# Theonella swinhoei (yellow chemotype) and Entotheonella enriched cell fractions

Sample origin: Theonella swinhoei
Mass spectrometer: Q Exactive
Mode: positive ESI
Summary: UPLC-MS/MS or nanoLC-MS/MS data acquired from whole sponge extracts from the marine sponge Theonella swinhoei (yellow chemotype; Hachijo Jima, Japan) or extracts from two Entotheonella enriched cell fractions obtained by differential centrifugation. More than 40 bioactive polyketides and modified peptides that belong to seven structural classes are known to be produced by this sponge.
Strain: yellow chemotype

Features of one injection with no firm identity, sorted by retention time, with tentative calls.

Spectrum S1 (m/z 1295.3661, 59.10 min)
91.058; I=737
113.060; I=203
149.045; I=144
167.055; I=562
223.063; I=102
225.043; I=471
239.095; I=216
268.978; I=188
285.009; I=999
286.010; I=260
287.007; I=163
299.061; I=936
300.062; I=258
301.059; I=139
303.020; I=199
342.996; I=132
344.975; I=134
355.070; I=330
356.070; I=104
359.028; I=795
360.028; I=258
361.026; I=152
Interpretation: Likely siloxane background ion.

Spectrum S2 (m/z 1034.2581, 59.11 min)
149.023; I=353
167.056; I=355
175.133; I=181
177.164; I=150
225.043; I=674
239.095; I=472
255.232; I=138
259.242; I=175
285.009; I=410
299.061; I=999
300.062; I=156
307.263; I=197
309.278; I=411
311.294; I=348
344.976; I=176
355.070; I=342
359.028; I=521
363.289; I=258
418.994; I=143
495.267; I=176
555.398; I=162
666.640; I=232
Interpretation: Likely siloxane background ion.

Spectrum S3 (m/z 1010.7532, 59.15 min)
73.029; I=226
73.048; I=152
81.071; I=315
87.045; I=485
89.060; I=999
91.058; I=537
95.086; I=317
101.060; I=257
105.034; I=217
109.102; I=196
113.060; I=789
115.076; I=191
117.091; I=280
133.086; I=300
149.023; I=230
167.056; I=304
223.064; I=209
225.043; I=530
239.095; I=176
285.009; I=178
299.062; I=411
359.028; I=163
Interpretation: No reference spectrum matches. Formula: undetermined. By mass alone: 89.060 C4H9O2+, 87.045 C4H7O2+, 81.071 C6H9+. Commonly read as 89.060 (polyethylene glycol unit), though other structures fit.

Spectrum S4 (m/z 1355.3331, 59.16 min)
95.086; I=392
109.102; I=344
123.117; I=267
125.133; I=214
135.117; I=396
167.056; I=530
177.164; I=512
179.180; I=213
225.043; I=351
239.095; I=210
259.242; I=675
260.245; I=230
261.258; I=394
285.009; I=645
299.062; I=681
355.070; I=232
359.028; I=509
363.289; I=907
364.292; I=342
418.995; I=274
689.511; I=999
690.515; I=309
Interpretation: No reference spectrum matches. Formula: undetermined. By mass alone: 125.133 C9H17+.

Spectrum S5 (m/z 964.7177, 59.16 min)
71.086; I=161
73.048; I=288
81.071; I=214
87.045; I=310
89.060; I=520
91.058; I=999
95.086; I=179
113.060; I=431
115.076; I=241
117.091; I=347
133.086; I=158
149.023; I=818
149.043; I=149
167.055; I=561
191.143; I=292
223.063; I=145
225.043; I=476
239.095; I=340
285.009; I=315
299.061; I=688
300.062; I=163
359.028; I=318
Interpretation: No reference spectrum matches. Formula: undetermined. By mass alone: 89.060 C4H9O2+, 87.045 C4H7O2+, 81.071 C6H9+. Commonly read as 89.060 (polyethylene glycol unit), though other structures fit.

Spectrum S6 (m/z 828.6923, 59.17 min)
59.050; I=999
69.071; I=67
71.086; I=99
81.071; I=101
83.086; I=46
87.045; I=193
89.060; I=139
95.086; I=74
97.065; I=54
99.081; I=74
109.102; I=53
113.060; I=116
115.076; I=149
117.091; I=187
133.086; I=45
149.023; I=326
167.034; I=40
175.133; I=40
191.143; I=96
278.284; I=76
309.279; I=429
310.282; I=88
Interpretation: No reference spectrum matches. Formula: undetermined. By mass alone: 89.060 C4H9O2+, 87.045 C4H7O2+, 59.050 C3H7O+.

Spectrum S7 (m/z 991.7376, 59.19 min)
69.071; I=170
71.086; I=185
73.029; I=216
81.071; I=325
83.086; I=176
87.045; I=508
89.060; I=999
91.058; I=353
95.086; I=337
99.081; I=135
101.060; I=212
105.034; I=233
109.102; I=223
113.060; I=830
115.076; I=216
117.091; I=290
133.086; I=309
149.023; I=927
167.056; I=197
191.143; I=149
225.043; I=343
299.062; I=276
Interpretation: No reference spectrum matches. Formula: undetermined. By mass alone: 89.060 C4H9O2+, 87.045 C4H7O2+, 81.071 C6H9+. Commonly read as 89.060 (polyethylene glycol unit), though other structures fit.

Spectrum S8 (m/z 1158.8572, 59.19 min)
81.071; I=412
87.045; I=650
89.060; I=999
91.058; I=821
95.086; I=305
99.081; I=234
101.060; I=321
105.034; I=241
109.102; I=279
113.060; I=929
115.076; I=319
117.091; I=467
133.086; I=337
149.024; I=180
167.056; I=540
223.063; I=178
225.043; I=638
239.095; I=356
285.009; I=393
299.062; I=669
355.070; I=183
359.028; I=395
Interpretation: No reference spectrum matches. Formula: undetermined. By mass alone: 89.060 C4H9O2+, 87.045 C4H7O2+, 81.071 C6H9+. Commonly read as 89.060 (polyethylene glycol unit), though other structures fit.

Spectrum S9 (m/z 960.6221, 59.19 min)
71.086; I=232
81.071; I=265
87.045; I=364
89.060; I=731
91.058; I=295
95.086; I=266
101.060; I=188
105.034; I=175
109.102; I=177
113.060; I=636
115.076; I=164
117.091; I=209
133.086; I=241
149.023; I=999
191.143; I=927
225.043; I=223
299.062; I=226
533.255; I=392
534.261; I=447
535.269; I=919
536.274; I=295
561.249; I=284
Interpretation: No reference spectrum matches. Formula: undetermined. By mass alone: 89.060 C4H9O2+, 87.045 C4H7O2+, 81.071 C6H9+. Commonly read as 89.060 (polyethylene glycol unit), though other structures fit.

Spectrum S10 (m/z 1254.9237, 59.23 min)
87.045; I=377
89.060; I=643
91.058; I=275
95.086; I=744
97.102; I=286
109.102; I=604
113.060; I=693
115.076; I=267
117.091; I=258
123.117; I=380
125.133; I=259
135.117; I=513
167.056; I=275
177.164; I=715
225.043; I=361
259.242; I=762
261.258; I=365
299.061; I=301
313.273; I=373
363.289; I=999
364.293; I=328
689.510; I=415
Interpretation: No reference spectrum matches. Formula: undetermined. By mass alone: 97.102 C7H13+, 89.060 C4H9O2+, 87.045 C4H7O2+. Commonly read as 89.060 (polyethylene glycol unit), though other structures fit.

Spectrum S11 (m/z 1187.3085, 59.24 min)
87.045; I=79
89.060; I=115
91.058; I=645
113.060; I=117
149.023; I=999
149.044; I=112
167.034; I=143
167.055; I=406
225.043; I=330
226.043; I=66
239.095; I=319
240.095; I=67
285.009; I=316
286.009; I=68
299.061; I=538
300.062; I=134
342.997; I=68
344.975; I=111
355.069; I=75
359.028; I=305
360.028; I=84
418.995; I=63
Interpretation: Likely siloxane background ion.

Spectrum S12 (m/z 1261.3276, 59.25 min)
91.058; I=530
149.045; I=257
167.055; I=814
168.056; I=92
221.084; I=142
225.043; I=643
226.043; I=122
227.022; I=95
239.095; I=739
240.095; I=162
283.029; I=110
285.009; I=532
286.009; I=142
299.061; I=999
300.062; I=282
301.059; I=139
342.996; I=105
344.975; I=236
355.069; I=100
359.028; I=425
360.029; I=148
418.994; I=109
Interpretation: Likely siloxane background ion.

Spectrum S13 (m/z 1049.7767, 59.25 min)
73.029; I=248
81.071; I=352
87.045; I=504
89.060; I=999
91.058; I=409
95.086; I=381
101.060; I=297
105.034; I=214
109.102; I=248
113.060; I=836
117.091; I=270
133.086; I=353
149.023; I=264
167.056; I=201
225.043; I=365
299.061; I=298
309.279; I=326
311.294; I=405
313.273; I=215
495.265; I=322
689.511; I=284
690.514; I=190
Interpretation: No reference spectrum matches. Formula: undetermined. By mass alone: 89.060 C4H9O2+, 87.045 C4H7O2+, 81.071 C6H9+. Commonly read as 89.060 (polyethylene glycol unit), though other structures fit.

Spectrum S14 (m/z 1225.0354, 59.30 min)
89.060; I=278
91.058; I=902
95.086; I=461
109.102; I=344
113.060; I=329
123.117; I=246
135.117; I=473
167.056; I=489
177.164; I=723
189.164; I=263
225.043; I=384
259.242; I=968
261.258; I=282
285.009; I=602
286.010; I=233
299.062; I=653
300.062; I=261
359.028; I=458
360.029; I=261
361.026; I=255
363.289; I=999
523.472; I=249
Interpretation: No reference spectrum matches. Formula: undetermined. By mass alone: 89.060 C4H9O2+. Commonly read as 89.060 (polyethylene glycol unit), though other structures fit.

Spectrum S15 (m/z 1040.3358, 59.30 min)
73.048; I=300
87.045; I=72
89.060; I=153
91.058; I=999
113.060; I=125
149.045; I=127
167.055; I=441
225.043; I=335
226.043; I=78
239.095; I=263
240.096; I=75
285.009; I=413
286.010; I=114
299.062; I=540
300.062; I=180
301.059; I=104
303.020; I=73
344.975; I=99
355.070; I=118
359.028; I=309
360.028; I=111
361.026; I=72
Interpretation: Likely siloxane background ion.

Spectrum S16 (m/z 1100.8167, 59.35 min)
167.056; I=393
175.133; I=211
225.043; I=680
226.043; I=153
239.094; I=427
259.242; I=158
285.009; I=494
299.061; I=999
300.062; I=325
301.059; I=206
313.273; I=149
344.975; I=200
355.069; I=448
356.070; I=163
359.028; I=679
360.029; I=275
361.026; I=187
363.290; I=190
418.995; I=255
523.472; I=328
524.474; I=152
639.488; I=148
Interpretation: Likely siloxane background ion.

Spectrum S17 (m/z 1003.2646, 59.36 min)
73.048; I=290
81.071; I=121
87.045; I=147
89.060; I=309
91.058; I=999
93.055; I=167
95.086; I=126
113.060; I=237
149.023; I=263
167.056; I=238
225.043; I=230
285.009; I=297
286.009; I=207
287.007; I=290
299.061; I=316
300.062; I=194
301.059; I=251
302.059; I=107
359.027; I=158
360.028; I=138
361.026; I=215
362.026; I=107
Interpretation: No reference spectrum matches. Formula: undetermined. By mass alone: 93.055 C3H9O3+, 89.060 C4H9O2+, 87.045 C4H7O2+. Commonly read as 89.060 (polyethylene glycol unit), though other structures fit.

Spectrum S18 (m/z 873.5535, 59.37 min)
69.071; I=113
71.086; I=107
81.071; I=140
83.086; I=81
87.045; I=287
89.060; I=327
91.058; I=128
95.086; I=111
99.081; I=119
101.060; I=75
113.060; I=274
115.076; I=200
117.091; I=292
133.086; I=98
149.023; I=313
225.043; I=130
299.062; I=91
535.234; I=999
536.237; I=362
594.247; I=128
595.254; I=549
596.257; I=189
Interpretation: Fragment formulas: 595.254 C34H35N4O6+, 535.234 C32H31N4O4+. Ion C54H73N4O6+, likely [M+H]+ of C54H72N4O6; structure open. Class: Tetrapyrroles and derivatives.

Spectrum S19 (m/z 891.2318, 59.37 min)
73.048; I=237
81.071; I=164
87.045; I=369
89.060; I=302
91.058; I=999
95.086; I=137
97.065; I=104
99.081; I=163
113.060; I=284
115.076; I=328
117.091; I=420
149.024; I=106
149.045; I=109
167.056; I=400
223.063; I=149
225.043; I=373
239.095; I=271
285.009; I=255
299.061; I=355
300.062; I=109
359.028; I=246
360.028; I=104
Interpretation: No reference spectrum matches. Formula: undetermined. By mass alone: 89.060 C4H9O2+, 87.045 C4H7O2+, 81.071 C6H9+. Commonly read as 89.060 (polyethylene glycol unit), though other structures fit.

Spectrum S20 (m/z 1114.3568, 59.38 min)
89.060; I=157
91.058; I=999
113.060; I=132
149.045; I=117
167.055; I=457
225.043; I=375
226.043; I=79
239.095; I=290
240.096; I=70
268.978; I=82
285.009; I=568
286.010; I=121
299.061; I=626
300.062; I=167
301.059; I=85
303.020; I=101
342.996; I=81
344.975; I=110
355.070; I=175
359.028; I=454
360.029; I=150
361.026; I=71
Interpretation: Likely siloxane background ion.

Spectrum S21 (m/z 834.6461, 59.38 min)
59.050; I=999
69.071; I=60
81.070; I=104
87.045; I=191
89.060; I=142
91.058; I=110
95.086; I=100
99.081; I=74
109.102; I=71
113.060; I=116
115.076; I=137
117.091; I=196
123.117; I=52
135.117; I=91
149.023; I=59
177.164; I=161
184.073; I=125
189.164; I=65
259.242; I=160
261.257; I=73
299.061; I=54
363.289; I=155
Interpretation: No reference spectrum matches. Formula: undetermined. By mass alone: 89.060 C4H9O2+, 87.045 C4H7O2+, 59.050 C3H7O+.

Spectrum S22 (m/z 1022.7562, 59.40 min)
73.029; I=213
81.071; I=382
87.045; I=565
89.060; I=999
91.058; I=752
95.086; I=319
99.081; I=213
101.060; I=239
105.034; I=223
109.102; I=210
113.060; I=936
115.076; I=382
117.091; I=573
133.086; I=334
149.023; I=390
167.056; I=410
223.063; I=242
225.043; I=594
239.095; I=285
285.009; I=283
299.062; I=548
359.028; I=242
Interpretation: Best ion formula, uncertain: C51H108NO18+. The call may need more than this one scan.
